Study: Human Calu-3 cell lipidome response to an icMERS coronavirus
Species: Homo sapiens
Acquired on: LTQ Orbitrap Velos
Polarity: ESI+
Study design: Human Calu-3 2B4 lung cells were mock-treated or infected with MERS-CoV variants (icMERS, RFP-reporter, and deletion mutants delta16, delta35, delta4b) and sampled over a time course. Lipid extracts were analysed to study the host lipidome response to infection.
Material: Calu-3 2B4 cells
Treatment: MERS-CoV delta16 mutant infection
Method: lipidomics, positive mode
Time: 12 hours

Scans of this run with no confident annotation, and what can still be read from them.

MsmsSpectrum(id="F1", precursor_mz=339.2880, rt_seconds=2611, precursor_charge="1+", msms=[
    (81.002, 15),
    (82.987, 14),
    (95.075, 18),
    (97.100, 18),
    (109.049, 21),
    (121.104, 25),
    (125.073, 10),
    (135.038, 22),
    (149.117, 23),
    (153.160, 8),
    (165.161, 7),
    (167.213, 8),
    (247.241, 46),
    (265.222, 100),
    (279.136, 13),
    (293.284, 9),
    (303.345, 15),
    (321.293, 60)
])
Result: Ion formula probably C21H39O3+. Some main peaks are unassigned, so the spectrum may be mixed.

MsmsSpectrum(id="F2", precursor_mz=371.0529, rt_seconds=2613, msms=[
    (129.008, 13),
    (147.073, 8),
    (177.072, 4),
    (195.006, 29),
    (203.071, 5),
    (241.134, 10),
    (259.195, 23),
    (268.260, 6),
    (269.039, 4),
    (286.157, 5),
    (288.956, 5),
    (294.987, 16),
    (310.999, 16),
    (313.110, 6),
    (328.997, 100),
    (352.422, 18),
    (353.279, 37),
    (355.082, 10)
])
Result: Reads as metal adduct ion. This scan alone may not settle the call. (p = 0.76)

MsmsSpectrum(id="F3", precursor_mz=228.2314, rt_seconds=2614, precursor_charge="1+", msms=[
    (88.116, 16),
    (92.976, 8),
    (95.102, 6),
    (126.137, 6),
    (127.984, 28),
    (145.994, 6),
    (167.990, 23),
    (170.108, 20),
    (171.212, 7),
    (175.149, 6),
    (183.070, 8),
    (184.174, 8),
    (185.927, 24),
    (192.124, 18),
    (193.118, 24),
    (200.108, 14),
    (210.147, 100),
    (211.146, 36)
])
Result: Ion formula probably C14H30NO+. This scan alone may not settle the call. Some main peaks are unassigned, so the spectrum may be mixed.

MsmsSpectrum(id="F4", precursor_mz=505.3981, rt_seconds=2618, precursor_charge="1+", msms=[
    (389.395, 4),
    (391.433, 4),
    (393.252, 6),
    (407.377, 15),
    (408.334, 4),
    (423.275, 4),
    (428.316, 4, "C27H42NO3+ loss of C3H11NO"),
    (431.478, 6),
    (445.362, 22),
    (446.366, 4),
    (447.474, 5),
    (449.516, 4),
    (459.443, 7),
    (469.370, 9),
    (487.388, 100, "C30H51N2O3+ loss of H2O"),
    (488.372, 26, "C30H50NO4+ loss of NH3"),
    (496.778, 11),
    (497.605, 6)
])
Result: Ion C30H53N2O4+, likely [M+H]+ of C30H52N2O4; structure open. (p = 0.76).
Chance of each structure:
N-epsilon-Lithocholyllysine, CC(CCC(=O)NCCCCC(N)C(=O)O)C1CCC2C3CCC4CC(O)CCC4(C)C3CCC12C as [M+H]+ (22%)
CC(CCC(=O)NCCN1CCCC1)C1CCC2C3C(O)CC4CC(O)CCC4(C)C3CC(O)C12C as [M+H]+ (6%)
CC(C)(O)C1CCC(C)(C2C(O)CC3(C)C4CCC5C(C)(C)C(=NO)CCC56CC46CCC23C)O1 as [M+NH4]+ (4%)
other (68%)

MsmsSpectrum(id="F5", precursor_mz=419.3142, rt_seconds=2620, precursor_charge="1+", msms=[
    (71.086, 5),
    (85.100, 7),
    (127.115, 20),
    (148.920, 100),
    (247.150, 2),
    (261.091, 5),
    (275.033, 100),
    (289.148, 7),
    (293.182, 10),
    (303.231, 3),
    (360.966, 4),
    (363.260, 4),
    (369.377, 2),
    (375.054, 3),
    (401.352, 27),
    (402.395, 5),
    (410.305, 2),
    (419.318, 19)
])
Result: The ion is C26H43O4+. This scan alone may not settle the call. Some main peaks are unassigned, so the spectrum may be mixed.

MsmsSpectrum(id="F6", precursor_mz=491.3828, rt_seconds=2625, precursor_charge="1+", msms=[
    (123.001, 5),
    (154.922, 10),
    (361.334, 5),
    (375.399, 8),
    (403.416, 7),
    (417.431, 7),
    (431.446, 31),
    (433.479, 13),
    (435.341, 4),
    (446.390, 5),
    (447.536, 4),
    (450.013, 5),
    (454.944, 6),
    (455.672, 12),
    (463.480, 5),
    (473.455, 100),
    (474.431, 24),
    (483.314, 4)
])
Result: Ion formula probably C29H51N2O4+. This scan alone may not settle the call. Some main peaks are unassigned, so the spectrum may be mixed.

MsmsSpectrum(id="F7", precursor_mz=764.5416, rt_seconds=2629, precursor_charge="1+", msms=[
    (183.980, 100),
    (339.362, 4, "C23H47O+"),
    (409.477, 3),
    (581.587, 2),
    (623.689, 32),
    (746.579, 13),
    (747.615, 2)
])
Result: Probably PS 34:0, C40H78NO10P, as [M+H]+. This scan alone may not settle the call. (p = 0.73)

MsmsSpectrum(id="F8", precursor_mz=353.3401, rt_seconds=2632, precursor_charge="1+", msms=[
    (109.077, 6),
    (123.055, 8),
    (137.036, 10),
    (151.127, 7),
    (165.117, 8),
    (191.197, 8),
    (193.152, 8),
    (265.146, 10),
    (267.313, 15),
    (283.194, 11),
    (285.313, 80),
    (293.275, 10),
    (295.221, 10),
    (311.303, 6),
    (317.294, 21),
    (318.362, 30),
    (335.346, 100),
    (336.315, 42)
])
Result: The ion is C23H45O2+. This scan alone may not settle the call. Some main peaks are unassigned, so the spectrum may be mixed.

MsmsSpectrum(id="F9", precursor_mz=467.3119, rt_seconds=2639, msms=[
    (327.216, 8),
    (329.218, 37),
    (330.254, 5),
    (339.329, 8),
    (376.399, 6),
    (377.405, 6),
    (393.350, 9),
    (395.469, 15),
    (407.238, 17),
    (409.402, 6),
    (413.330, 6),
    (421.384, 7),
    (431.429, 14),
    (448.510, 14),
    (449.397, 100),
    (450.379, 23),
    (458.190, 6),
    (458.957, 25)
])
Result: Ion formula probably C28H44NaO4+. Another ion of the same compound would help confirm this.

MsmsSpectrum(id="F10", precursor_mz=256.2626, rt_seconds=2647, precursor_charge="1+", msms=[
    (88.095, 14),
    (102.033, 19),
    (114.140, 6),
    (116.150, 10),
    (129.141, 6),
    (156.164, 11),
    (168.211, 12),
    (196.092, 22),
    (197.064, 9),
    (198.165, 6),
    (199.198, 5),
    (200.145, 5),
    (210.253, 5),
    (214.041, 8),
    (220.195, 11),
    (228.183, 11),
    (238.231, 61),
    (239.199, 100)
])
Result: Ion formula probably C16H34NO+. This scan alone may not settle the call. Some main peaks are unassigned, so the spectrum may be mixed.

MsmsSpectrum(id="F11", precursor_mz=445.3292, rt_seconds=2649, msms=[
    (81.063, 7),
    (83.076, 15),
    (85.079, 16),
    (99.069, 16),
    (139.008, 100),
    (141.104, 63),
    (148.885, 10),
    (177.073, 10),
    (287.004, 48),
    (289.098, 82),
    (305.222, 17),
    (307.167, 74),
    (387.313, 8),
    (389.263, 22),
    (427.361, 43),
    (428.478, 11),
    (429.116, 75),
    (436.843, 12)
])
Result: Ion formula probably C28H45O4+. This scan alone may not settle the call. Some main peaks are unassigned, so the spectrum may be mixed.

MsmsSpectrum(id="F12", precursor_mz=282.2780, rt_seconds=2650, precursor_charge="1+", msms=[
    (95.085, 7, "C7H11+"),
    (97.101, 12, "C7H13+"),
    (100.075, 5, "C5H10NO+"),
    (109.101, 7, "C8H13+"),
    (111.080, 5, "C7H11O+"),
    (111.117, 9, "C8H15+"),
    (114.091, 10, "C6H12NO+"),
    (121.101, 7, "C9H13+"),
    (128.107, 8, "C7H14NO+"),
    (135.117, 11, "C10H15+"),
    (142.123, 6, "C8H16NO+"),
    (149.133, 10, "C11H17+"),
    (156.138, 5, "C9H18NO+"),
    (163.148, 7),
    (177.164, 5),
    (247.242, 36, "C18H31+ loss of H2O + NH3"),
    (265.253, 32, "C18H33O+ loss of NH3"),
    (282.279, 100, "C18H36NO+ (precursor)")
])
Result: A weak lead: FA 18:1 amide, C18H35NO, [M+H]+. (p = 0.61)

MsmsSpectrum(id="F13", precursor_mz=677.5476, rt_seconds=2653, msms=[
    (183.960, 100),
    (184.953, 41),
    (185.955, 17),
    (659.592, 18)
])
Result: Reads as inorganic or metal-containing ion. (p = 0.80)

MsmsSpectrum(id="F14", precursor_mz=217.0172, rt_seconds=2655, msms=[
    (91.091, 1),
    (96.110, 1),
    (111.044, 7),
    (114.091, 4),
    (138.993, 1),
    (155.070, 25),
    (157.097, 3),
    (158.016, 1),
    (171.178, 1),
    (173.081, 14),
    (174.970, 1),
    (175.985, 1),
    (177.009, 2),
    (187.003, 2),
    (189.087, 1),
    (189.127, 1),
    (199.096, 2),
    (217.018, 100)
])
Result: Low-mass fragments fit 111.044 C6H7O2+. Formula: undetermined. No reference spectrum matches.

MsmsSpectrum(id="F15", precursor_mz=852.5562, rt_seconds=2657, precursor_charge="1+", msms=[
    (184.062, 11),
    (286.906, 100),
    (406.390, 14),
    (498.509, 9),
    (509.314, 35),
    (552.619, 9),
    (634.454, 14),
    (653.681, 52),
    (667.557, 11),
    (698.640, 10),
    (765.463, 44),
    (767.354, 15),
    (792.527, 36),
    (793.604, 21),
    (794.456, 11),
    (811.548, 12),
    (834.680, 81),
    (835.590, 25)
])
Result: Ion formula probably C43H83NO13P+. Another ion of the same compound would help confirm this. Some main peaks are unassigned, so the spectrum may be mixed.

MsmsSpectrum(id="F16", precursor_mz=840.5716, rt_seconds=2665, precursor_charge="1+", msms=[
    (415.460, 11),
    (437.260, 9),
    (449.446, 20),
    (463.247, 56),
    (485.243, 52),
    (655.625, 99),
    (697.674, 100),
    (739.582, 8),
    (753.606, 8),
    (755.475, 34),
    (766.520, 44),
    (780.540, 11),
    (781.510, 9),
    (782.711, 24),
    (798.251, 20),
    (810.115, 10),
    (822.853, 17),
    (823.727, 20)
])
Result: Ion formula probably C46H83NO10P+.

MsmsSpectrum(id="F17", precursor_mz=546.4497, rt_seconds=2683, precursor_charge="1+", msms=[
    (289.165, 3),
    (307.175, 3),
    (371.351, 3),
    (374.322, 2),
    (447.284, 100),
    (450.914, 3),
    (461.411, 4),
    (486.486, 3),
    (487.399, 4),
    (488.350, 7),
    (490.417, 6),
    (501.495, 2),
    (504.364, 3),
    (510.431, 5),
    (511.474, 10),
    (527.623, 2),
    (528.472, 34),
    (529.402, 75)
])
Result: Ion formula probably C34H60NO4+. This scan alone may not settle the call. Some main peaks are unassigned, so the spectrum may be mixed.

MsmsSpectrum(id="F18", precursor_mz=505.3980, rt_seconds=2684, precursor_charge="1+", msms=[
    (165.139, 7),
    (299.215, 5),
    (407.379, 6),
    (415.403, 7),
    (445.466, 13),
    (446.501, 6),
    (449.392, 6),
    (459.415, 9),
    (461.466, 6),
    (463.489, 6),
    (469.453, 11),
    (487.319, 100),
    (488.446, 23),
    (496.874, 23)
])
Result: Ion formula probably C30H53N2O4+. This scan alone may not settle the call.

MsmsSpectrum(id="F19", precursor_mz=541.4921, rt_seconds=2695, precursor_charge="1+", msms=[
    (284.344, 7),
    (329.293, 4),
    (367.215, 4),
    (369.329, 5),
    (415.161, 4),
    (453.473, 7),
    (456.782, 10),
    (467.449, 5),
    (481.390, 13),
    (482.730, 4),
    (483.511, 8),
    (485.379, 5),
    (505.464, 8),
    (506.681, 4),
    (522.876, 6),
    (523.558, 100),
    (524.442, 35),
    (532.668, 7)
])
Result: Ion formula probably C32H65N2O4+. This scan alone may not settle the call.

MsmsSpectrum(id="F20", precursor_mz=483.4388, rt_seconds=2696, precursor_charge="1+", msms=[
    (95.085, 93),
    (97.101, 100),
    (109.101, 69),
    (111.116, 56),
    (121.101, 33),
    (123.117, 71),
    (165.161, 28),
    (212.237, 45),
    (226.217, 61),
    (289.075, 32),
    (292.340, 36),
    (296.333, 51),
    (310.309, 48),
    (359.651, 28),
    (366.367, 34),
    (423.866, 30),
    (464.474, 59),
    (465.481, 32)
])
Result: Ion formula probably C30H59O4+.

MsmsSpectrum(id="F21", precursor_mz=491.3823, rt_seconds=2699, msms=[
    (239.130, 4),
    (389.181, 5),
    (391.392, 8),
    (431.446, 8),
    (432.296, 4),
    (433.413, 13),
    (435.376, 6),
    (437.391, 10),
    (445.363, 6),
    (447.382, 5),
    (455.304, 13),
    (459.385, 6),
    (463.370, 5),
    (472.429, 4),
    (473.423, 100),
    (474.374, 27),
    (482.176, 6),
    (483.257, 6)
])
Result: Ion formula probably C29H51N2O4+. This scan alone may not settle the call.

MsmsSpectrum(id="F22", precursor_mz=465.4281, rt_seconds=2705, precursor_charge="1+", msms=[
    (111.065, 3),
    (125.083, 2),
    (239.196, 2),
    (253.242, 2),
    (267.234, 2),
    (269.339, 2),
    (281.258, 2),
    (283.287, 2),
    (295.276, 2),
    (297.278, 3),
    (309.295, 3),
    (375.425, 46),
    (391.461, 2),
    (393.410, 100, "C27H53O+ loss of C3H4O2"),
    (411.413, 21),
    (447.485, 8)
])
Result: Ion formula probably C30H57O3+. Another ion of the same compound would help confirm this. (p = 0.64)

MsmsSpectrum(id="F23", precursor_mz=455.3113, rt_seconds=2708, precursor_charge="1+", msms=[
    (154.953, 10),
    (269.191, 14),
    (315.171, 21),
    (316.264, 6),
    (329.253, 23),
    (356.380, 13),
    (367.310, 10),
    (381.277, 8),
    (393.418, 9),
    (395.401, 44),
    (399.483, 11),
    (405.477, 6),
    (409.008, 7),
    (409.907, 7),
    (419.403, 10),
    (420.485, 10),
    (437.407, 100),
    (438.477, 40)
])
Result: Ion formula probably C27H44NaO4+. Another ion of the same compound would help confirm this.

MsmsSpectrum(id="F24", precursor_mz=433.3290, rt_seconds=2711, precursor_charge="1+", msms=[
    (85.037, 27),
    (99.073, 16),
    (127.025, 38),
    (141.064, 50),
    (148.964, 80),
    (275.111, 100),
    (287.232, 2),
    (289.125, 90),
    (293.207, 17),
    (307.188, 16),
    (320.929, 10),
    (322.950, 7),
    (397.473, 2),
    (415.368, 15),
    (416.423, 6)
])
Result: Ion formula probably C27H45O4+. This scan alone may not settle the call. Some main peaks are unassigned, so the spectrum may be mixed.

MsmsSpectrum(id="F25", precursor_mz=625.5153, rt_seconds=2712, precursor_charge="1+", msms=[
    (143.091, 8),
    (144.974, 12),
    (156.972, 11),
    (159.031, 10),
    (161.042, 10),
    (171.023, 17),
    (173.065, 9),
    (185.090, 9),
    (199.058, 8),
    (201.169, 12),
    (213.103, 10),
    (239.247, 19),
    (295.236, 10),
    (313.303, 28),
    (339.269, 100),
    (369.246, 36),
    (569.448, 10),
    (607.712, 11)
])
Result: Ion formula probably C41H69O4+.
